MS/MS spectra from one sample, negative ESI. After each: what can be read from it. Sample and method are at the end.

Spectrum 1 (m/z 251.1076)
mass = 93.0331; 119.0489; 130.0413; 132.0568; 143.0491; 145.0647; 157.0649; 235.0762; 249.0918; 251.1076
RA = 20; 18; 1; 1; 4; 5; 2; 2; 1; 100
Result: Composition C17H15O2-; not identified further. CE 27.5.

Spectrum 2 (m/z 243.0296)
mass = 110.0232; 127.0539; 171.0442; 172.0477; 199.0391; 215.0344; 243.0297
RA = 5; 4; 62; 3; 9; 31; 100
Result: Composition C13H7O5-; not identified further. CE 27.5.

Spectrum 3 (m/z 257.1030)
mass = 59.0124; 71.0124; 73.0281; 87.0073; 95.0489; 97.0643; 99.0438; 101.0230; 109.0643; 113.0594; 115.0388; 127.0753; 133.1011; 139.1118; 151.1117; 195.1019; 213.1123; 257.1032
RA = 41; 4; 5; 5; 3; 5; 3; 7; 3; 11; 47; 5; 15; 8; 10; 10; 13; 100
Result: Ion formula probably C12H17O6-. This spectrum alone may not be enough to confirm it. CE 27.5.

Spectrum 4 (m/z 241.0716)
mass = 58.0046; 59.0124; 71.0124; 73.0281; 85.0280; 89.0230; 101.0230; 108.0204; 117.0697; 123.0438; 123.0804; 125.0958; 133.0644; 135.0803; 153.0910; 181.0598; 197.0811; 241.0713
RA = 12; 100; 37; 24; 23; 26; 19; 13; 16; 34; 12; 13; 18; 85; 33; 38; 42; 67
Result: Ion C11H13O6-, likely [M-H]- of C11H14O6; structure open. CE 27.5.

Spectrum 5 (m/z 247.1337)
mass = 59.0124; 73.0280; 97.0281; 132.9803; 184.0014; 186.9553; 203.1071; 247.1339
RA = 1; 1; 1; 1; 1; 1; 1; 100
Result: Ion formula probably C15H19O3-. CE 27.5.

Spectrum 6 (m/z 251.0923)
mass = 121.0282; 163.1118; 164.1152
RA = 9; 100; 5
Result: Ion formula probably C13H15O5-. CE 27.5.

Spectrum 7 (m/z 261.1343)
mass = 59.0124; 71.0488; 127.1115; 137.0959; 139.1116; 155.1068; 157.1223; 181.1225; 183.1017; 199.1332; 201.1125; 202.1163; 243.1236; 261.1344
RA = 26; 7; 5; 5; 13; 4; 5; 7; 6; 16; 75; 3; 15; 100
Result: Losses from the precursor: H2O to 243.1236, C2H4O2 to 201.1125. CE 27.5.

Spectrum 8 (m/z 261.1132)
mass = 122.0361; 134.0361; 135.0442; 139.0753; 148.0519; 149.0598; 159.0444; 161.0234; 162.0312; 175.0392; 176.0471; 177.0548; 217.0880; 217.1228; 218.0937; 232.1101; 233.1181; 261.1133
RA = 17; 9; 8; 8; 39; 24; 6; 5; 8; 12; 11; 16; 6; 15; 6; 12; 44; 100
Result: Composition C15H17O4-; not identified further. CE 27.5.

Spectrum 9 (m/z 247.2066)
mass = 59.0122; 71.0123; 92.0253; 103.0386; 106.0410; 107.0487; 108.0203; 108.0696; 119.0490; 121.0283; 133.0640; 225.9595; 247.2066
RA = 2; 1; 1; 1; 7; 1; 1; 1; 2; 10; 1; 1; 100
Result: No confident match or formula. CE 27.5.

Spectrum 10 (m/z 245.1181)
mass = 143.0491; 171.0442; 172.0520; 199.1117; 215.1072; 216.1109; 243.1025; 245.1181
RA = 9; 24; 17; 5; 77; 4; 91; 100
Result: Composition C15H17O3-; not identified further. CE 27.5.

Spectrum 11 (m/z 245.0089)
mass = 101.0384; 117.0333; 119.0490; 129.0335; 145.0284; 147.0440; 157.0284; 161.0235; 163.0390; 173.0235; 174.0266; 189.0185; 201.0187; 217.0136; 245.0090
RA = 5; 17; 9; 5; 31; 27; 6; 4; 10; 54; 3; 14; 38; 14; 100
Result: Ion C12H5O6-, likely [M-H]- of C12H6O6; structure open. CE 27.5.

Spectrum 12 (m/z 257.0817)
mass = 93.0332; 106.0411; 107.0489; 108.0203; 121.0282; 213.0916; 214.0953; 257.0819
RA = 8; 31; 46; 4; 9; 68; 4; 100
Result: Losses from the precursor: CO2 to 213.0916. By mass alone: 108.0203 C4H2N3O-, 106.0411 C5H4N3-. CE 27.5.

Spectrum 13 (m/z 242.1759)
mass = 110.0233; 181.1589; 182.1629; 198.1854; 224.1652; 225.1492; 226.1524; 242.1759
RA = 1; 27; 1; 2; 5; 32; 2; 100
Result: Ion formula probably C13H24NO3-. This spectrum alone may not be enough to confirm it. CE 27.5.
Peaks:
224.1652: C13H22NO2- (H2O lost)
225.1492: C13H21O3- (NH3 lost)
242.1759: precursor
Possible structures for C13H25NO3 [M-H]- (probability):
12% 13-amino-13-oxotridecanoic acid, NC(=O)CCCCCCCCCCCC(=O)O (in silico)
88% not listed

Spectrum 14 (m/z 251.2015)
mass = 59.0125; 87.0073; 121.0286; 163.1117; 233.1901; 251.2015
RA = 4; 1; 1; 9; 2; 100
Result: Composition C16H27O2-; not identified further. CE 27.5.

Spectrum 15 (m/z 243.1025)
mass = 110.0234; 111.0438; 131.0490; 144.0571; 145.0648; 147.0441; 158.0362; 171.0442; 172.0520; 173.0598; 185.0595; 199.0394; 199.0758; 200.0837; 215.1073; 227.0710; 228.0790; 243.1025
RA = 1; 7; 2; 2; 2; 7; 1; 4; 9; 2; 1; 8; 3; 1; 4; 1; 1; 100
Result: Ion formula probably C15H15O3-. CE 27.5.

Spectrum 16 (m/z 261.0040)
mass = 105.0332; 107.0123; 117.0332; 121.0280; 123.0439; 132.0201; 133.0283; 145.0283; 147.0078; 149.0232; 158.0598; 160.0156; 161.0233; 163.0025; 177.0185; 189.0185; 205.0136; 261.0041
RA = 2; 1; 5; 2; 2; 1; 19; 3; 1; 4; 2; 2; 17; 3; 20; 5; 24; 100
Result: Ion C12H5O7-, likely [M-H]- of C12H6O7; structure open. CE 27.5.

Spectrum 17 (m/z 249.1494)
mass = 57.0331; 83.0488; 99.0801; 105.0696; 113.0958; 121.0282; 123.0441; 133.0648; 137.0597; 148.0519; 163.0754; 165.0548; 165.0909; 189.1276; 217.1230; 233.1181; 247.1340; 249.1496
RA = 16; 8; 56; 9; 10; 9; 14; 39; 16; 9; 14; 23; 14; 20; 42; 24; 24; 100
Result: Composition C15H21O3-; not identified further. CE 27.5.

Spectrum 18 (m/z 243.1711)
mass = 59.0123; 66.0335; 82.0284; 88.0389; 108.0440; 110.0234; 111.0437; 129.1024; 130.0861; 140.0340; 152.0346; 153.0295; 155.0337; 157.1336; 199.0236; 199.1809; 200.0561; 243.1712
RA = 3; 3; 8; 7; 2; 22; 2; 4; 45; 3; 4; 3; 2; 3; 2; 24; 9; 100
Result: Ion formula probably C12H23N2O3-. This spectrum alone may not be enough to confirm it. CE 27.5.

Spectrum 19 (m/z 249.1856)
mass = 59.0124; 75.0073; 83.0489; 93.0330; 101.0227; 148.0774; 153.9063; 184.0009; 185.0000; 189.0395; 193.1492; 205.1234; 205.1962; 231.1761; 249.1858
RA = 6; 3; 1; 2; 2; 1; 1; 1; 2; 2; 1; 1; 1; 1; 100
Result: Losses from the precursor: H2O to 231.1761, CO2 to 205.1962. CE 27.5.

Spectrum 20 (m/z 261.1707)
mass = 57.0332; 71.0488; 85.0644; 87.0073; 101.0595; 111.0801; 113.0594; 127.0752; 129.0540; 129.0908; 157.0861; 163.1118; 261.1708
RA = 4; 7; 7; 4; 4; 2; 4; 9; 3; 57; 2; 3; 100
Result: Ion formula probably C13H25O5-. CE 27.5.

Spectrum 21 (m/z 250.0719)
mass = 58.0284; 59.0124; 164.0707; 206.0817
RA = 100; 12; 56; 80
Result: Losses from the precursor: CO2 to 206.0817, C3H2O3 to 164.0707. CE 27.5.

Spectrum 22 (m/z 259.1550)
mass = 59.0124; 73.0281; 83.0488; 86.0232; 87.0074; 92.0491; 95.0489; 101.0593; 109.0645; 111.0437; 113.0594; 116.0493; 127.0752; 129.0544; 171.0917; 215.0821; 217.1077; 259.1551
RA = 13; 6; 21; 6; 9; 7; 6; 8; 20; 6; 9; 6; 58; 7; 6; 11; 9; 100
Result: Ion formula probably C13H23O5-. CE 27.5.

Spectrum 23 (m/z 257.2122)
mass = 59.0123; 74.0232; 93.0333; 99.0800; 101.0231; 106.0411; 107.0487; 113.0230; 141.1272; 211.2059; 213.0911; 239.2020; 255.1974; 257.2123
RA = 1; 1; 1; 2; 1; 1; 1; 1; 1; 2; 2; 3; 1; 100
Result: Composition C15H29O3-; not identified further. CE 27.5.

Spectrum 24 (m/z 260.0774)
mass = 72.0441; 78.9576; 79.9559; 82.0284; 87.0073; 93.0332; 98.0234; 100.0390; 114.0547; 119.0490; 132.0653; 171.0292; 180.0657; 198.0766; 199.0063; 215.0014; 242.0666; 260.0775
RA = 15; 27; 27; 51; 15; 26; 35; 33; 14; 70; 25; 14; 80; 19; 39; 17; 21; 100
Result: Ion formula probably C10H14NO7-. CE 27.5.

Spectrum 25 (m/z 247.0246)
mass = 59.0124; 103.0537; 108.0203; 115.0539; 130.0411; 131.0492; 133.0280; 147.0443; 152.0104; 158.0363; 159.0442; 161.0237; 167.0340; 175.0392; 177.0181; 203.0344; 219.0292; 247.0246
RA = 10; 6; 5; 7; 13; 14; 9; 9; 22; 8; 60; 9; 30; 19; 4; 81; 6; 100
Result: Ion C12H7O6-, likely [M-H]- of C12H8O6; structure open. CE 27.5.

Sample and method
Study organism: Ginkgo biloba
Instrument: Q Exactive
Study: Reference metabolome of Ginkgo biloba, several tissues, redundant spectra removed
